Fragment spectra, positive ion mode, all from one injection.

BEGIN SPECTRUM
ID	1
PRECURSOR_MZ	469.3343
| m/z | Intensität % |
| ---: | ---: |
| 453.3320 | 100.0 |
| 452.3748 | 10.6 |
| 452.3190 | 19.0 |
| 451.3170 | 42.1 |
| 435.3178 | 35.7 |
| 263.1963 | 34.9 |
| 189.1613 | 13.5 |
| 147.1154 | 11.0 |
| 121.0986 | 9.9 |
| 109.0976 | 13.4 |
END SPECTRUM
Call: Ion formula C30H45O4+; adduct and structure open. Retention 645 s.

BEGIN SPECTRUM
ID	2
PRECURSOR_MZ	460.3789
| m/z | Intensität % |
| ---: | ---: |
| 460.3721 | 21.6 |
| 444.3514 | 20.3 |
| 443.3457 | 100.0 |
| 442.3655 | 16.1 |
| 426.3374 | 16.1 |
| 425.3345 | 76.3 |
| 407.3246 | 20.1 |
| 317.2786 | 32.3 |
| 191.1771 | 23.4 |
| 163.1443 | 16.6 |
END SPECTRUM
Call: Likely formula C29H46O3 ([M+NH4]+, ion C29H50NO3+). Retention 651 s.

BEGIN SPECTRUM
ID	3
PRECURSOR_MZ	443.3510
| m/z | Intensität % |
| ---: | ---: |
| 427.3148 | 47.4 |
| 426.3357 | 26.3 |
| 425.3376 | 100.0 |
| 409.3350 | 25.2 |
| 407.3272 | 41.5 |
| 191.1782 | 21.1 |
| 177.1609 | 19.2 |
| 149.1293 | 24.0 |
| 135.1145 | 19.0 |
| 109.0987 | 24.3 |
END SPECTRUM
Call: Ranked ion formulas (unconfirmed): C24H47N2O5+ (76% of fragment height). Neutral losses: H2O to 425.3376, 2 H2O to 407.3272. Retention 649 s.

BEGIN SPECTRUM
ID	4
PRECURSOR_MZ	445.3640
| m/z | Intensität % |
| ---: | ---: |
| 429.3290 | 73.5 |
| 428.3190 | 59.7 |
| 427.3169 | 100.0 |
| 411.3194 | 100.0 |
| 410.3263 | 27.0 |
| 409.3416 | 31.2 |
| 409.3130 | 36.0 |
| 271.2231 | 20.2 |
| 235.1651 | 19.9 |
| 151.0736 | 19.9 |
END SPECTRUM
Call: Neutral losses: H2O + NH3 to 410.3263, 2 H2O to 409.3416. Retention 638 s.

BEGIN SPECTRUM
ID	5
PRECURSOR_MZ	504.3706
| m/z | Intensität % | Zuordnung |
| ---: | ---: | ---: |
| 504.3636 | 44.8 | precursor |
| 488.3382 | 14.0 | C29H46NO5+ (CH4 lost) |
| 487.3411 | 100.0 | C30H47O5+ (NH3 lost) |
| 470.3328 | 12.6 |  |
| 469.3510 | 53.9 |  |
| 469.3297 | 56.6 | C30H45O4+ (H2O + NH3 lost) |
| 451.3500 | 19.7 |  |
| 451.3154 | 17.0 | C30H43O3+ (2 H2O + NH3 lost) |
| 315.2619 | 14.6 |  |
| 205.1935 | 30.0 |  |
END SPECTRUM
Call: Best ion formula, uncertain: C30H50NO5+. Retention 664 s.

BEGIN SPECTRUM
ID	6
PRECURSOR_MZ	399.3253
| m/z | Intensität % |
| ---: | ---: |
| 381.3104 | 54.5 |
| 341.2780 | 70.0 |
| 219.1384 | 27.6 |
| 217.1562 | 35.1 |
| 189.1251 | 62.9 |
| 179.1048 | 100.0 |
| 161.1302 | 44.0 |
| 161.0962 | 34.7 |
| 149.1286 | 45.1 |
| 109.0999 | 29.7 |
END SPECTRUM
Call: No annotation. Retention 641 s.

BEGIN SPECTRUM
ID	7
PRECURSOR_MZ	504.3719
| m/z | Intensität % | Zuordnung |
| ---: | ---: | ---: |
| 488.3606 | 20.0 |  |
| 488.3412 | 18.1 | C29H46NO5+ (CH4 lost) |
| 487.3630 | 93.5 |  |
| 487.3411 | 100.0 | C30H47O5+ (NH3 lost) |
| 469.3600 | 49.7 |  |
| 469.3231 | 67.9 |  |
| 451.3463 | 23.8 | C27H47O5+ (C3H3N lost) |
| 451.3177 | 19.9 | C30H43O3+ (2 H2O + NH3 lost) |
| 289.2470 | 19.0 |  |
| 205.1919 | 37.1 |  |
END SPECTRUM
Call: Best ion formula, uncertain: C30H50NO5+. Retention 666 s.

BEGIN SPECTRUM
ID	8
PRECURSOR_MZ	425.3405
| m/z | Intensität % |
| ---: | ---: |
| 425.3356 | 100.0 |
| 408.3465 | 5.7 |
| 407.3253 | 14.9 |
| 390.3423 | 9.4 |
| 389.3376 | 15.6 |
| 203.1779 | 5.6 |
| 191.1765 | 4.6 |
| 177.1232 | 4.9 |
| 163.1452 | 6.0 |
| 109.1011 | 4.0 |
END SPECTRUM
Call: Best ion formula, uncertain: C29H45O2+. Retention 637 s.

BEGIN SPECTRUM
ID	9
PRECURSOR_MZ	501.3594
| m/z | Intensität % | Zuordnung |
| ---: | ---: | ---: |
| 485.4007 | 19.7 |  |
| 485.3473 | 100.0 |  |
| 484.3363 | 35.8 |  |
| 483.3377 | 66.8 | C29H48NaO4+ (H2O lost) |
| 467.3438 | 86.1 |  |
| 467.3095 | 46.9 |  |
| 465.3369 | 33.3 |  |
| 453.3295 | 23.0 | C28H46NaO3+ (CH4O2 lost) |
| 451.3128 | 22.7 |  |
| 449.3376 | 20.3 |  |
END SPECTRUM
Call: Best ion formula, uncertain: C29H50NaO5+. Another ion of the same compound would help confirm this. Retention 640 s.

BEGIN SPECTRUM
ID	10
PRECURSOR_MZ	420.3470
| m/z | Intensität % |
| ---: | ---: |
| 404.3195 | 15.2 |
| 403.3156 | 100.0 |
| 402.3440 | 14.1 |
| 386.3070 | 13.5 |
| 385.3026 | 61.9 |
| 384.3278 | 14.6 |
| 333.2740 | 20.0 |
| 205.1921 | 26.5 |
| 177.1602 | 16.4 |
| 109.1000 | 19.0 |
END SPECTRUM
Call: Ion formula C26H46NO3+; adduct and structure open. This scan alone may not settle the call. Some main peaks are unassigned, so the spectrum may be mixed. Retention 643 s.

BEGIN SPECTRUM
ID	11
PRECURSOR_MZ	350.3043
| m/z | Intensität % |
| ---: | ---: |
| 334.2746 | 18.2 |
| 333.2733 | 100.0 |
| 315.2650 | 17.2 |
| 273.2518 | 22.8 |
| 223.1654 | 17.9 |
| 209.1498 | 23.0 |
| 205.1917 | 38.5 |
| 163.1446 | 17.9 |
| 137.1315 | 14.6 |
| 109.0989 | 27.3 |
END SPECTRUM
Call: Neutral losses: H2O + NH3 to 315.2650. Retention 666 s.

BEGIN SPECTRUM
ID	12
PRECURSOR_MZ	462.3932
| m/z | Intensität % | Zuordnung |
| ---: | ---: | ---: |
| 446.3653 | 23.0 |  |
| 445.3615 | 100.0 | C29H49O3+ (NH3 lost) |
| 428.3567 | 16.6 |  |
| 427.3519 | 76.2 | C29H47O2+ (H2O + NH3 lost) |
| 409.3405 | 8.3 |  |
| 401.3357 | 16.1 |  |
| 263.1973 | 23.2 | C17H27O2+ (C12H25NO lost) |
| 207.1716 | 10.3 | C14H23O+ |
| 195.1346 | 6.9 |  |
| 163.1457 | 32.3 |  |
END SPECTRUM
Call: Likely formula C29H48O3 ([M+NH4]+, ion C29H52NO3+). This scan alone may not settle the call. Retention 643 s.

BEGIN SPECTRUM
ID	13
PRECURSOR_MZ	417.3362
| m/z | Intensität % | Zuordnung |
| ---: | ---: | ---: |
| 417.3323 | 100.0 | precursor |
| 400.3274 | 2.7 |  |
| 399.3199 | 10.0 |  |
| 381.3107 | 3.0 | C27H41O+ (2 H2O lost) |
| 211.1290 | 2.6 |  |
| 205.1918 | 10.6 |  |
| 149.1291 | 2.4 |  |
| 111.0784 | 13.3 | C7H11O+ |
| 109.1000 | 3.1 | C8H13+ |
| 85.0639 | 23.9 | C5H9O+ |
END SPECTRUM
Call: Ion formula C27H45O3+; adduct and structure open. This scan alone may not settle the call. Retention 662 s.

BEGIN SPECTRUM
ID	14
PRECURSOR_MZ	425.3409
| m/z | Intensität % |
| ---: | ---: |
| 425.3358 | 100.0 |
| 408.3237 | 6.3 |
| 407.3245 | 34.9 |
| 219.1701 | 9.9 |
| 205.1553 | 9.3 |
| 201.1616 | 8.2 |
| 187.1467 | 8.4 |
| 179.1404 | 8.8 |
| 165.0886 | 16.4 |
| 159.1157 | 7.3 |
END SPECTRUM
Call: Best ion formula, uncertain: C29H45O2+. This scan alone may not settle the call. Retention 652 s.

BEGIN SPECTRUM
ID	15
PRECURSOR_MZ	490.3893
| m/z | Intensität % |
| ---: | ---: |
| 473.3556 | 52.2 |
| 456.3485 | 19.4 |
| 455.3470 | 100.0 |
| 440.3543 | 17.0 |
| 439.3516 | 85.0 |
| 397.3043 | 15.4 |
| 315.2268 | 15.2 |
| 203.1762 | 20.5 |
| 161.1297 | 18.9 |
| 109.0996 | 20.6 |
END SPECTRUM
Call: Best ion formula, uncertain: C30H52NO4+. Retention 653 s.

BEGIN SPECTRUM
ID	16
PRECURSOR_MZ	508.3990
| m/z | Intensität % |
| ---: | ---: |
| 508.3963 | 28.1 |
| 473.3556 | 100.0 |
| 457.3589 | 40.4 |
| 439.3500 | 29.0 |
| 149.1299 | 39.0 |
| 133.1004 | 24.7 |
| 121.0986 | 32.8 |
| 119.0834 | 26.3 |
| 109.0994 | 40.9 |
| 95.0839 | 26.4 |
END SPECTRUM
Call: Ion formula C30H54NO5+; adduct and structure open. This scan alone may not settle the call. Retention 625 s.

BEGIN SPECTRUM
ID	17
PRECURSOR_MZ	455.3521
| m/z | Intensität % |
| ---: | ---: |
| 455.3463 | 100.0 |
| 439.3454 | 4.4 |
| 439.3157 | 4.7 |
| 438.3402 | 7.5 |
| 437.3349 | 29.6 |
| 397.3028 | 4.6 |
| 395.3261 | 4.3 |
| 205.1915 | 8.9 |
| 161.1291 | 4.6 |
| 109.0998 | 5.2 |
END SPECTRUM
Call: Ion formula C30H47O3+; adduct and structure open. This scan alone may not settle the call. Retention 665 s.

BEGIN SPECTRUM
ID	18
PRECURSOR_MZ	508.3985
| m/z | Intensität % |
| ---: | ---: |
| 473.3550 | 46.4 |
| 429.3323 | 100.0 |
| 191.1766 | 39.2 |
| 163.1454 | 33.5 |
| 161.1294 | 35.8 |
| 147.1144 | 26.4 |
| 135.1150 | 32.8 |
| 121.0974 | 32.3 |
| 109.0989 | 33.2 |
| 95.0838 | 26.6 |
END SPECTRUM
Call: Ion formula C30H54NO5+; adduct and structure open. This scan alone may not settle the call. Retention 665 s.

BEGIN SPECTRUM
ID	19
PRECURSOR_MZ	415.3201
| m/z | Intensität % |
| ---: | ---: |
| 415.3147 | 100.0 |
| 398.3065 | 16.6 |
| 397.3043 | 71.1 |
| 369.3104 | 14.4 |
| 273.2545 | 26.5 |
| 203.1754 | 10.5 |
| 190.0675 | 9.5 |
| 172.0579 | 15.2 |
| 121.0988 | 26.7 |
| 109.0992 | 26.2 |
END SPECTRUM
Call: Best ion formula, uncertain: C27H43O3+. Retention 660 s.

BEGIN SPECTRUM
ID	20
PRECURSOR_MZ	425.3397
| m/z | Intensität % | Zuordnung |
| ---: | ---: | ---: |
| 425.3379 | 100.0 | precursor |
| 408.3183 | 9.4 |  |
| 407.3257 | 24.0 | C29H43O+ (H2O lost) |
| 217.1927 | 9.1 |  |
| 191.1771 | 10.6 |  |
| 189.1619 | 12.7 |  |
| 175.1466 | 10.3 | C13H19+ |
| 165.0883 | 22.7 |  |
| 109.1002 | 13.7 | C8H13+ |
| 105.0676 | 12.8 |  |
END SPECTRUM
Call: Best ion formula, uncertain: C29H45O2+. Retention 655 s.

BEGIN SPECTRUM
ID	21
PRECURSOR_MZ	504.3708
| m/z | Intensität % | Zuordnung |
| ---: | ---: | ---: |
| 488.3379 | 16.0 |  |
| 487.3374 | 100.0 | C30H47O5+ (NH3 lost) |
| 470.3249 | 11.7 | C29H44NO4+ (CH6O lost) |
| 469.3276 | 52.0 | C30H45O4+ (H2O + NH3 lost) |
| 451.3477 | 15.4 |  |
| 437.3340 | 8.9 |  |
| 315.2628 | 14.8 |  |
| 205.1923 | 34.0 |  |
| 109.0984 | 7.5 |  |
| 95.0837 | 7.9 | C7H11+ |
END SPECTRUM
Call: Best ion formula, uncertain: C30H50NO5+. Retention 661 s.

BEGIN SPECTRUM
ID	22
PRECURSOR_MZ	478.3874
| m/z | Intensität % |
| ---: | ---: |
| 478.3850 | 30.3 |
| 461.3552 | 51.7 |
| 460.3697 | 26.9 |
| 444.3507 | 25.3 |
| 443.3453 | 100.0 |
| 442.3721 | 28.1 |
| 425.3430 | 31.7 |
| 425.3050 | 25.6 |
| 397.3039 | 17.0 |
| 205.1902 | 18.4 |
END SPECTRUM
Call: Best ion formula, uncertain: C29H52NO4+. Retention 628 s.

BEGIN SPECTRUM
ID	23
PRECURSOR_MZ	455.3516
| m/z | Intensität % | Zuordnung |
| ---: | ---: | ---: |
| 455.3461 | 100.0 | precursor |
| 439.3156 | 4.6 | C29H43O3+ (CH4 lost) |
| 438.3369 | 6.9 |  |
| 437.3360 | 27.4 | C30H45O2+ (H2O lost) |
| 419.3263 | 4.4 | C30H43O+ (2 H2O lost) |
| 397.3026 | 3.3 |  |
| 205.1924 | 3.3 |  |
| 205.1562 | 3.7 | C14H21O+ |
| 109.0994 | 3.5 | C8H13+ |
| 95.0846 | 3.9 | C7H11+ |
END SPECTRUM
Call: Likely formula C30H46O3 ([M+H]+, ion C30H47O3+). Retention 644 s.

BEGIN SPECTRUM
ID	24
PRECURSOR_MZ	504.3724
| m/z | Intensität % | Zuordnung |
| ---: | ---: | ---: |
| 487.3381 | 85.2 | C30H47O5+ (NH3 lost) |
| 470.3629 | 13.2 |  |
| 470.3298 | 16.7 | C29H44NO4+ (CH6O lost) |
| 469.3553 | 100.0 |  |
| 451.3455 | 17.4 | C27H47O5+ (C3H3N lost) |
| 451.3114 | 13.7 |  |
| 423.3557 | 15.4 |  |
| 217.1918 | 25.5 |  |
| 203.1768 | 13.8 |  |
| 109.0990 | 15.2 |  |
END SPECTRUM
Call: Best ion formula, uncertain: C30H50NO5+. This scan alone may not settle the call. Retention 647 s.

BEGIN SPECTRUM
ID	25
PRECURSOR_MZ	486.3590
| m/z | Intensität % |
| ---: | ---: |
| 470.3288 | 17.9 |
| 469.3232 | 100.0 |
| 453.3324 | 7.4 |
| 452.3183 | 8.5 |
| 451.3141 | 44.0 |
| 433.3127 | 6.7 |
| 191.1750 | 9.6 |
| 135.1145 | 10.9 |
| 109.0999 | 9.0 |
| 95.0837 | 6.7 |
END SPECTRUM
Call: Likely formula C30H44O4 ([M+NH4]+, ion C30H48NO4+). Retention 653 s.

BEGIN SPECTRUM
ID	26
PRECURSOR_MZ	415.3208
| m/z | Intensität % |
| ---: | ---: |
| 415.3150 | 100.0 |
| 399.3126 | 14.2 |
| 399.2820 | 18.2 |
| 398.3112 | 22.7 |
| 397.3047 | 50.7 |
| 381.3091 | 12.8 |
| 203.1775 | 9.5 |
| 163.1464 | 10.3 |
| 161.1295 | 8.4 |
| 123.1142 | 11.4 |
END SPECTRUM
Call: Ion formula C27H43O3+; adduct and structure open. Retention 641 s.

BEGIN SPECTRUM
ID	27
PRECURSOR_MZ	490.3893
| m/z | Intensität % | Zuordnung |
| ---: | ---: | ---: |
| 474.3562 | 5.7 | C29H48NO4+ (CH4 lost) |
| 473.3571 | 28.6 | C30H49O4+ (NH3 lost) |
| 456.3488 | 19.8 |  |
| 455.3466 | 100.0 | C30H47O3+ (H2O + NH3 lost) |
| 439.3514 | 27.1 |  |
| 413.3358 | 16.6 | C28H45O2+ (C2H7NO2 lost) |
| 261.1804 | 7.4 |  |
| 219.2077 | 6.5 | C16H27+ |
| 205.1919 | 24.8 |  |
| 109.0993 | 5.6 | C8H13+ |
END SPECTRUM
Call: Best ion formula, uncertain: C30H52NO4+. Retention 669 s.

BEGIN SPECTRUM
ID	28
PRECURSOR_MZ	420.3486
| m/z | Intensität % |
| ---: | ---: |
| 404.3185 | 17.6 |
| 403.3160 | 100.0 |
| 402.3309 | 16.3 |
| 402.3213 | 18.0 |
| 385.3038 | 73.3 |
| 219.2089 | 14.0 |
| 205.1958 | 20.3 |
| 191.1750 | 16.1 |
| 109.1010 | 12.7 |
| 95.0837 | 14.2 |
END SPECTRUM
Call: Likely formula C26H42O3 ([M+NH4]+, ion C26H46NO3+). Retention 638 s.

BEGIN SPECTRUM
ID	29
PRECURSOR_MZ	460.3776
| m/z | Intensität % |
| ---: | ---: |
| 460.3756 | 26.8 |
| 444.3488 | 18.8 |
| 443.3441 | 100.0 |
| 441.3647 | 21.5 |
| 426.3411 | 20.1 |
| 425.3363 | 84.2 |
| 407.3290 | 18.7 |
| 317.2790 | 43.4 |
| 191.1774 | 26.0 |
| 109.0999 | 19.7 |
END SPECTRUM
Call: Likely formula C29H46O3 ([M+NH4]+, ion C29H50NO3+). Some main peaks are unassigned, so the spectrum may be mixed. Retention 652 s.

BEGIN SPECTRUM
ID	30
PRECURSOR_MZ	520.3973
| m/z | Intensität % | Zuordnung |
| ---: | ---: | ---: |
| 504.3741 | 17.4 |  |
| 503.3664 | 100.0 | C31H51O5+ (NH3 lost) |
| 502.3553 | 17.6 |  |
| 485.3565 | 50.2 | C31H49O4+ (H2O + NH3 lost) |
| 467.3465 | 32.7 | C31H47O3+ (2 H2O + NH3 lost) |
| 453.3297 | 27.3 |  |
| 221.1486 | 40.4 |  |
| 205.1558 | 18.8 |  |
| 187.1455 | 20.6 | C14H19+ |
| 159.1153 | 18.6 | C12H15+ |
END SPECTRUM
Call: Best ion formula, uncertain: C31H54NO5+. This scan alone may not settle the call. Retention 627 s.

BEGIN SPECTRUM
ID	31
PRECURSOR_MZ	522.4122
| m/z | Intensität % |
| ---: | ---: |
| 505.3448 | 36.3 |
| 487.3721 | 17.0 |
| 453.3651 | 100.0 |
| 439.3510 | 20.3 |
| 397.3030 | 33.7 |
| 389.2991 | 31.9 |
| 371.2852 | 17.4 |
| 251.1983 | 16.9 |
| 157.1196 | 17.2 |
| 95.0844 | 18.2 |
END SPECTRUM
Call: Best ion formula, uncertain: C31H56NO5+. Another ion of the same compound would help confirm this. Some main peaks are unassigned, so the spectrum may be mixed. Retention 668 s.

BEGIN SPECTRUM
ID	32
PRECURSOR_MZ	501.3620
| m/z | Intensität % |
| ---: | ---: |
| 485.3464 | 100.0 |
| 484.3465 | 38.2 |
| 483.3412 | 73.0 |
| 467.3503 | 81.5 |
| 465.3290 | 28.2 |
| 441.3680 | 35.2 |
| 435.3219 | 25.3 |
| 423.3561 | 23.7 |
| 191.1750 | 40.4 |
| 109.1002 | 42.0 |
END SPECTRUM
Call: Best ion formula, uncertain: C31H49O5+. This scan alone may not settle the call. Retention 652 s.

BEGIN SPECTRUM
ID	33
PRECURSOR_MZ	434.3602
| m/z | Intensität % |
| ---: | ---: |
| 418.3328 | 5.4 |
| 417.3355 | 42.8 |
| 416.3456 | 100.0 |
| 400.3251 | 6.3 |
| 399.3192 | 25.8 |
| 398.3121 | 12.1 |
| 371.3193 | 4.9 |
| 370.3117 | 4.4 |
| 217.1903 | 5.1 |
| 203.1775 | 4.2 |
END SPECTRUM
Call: Best ion formula, uncertain: C27H48NO3+. Another ion of the same compound would help confirm this. Retention 656 s.

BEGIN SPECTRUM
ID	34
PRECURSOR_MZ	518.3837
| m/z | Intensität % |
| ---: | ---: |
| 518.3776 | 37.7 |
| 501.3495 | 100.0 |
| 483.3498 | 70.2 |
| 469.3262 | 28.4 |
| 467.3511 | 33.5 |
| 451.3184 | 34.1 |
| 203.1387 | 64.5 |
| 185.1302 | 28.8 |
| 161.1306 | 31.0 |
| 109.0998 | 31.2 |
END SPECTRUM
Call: Best ion formula, uncertain: C31H52NO5+. Another ion of the same compound would help confirm this. Retention 649 s.

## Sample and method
Source: Euphorbia platyclada
Mass spectrometer: Maxis II q-TOF
Preparation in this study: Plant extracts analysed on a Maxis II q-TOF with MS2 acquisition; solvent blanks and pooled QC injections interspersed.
Title: Various plant parts
MassIVE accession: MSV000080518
